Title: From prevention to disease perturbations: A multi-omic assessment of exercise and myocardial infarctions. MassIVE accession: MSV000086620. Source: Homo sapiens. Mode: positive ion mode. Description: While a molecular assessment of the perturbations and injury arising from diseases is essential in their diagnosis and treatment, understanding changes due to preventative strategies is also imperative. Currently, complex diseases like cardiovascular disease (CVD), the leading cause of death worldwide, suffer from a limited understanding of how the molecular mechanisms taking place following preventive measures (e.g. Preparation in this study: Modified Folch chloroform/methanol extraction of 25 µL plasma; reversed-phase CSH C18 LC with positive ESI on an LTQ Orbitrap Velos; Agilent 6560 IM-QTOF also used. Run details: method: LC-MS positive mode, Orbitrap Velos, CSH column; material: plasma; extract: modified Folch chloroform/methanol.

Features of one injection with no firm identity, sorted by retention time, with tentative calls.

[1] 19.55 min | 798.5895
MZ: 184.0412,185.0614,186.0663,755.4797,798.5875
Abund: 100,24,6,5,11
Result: Tentative composition C45H83NO8P+. The selected precursor is its M+2 isotope peak.

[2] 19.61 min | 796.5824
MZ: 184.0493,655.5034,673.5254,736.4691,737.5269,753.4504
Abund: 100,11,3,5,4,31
annotation: -,C38H72O6P+,-,-,-,-
Result: Tentative composition C45H83NO8P+. This scan alone may not settle the call.

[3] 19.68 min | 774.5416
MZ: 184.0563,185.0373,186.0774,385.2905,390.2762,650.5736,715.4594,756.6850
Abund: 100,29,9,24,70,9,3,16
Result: Tentative composition C45H77NO7P+.
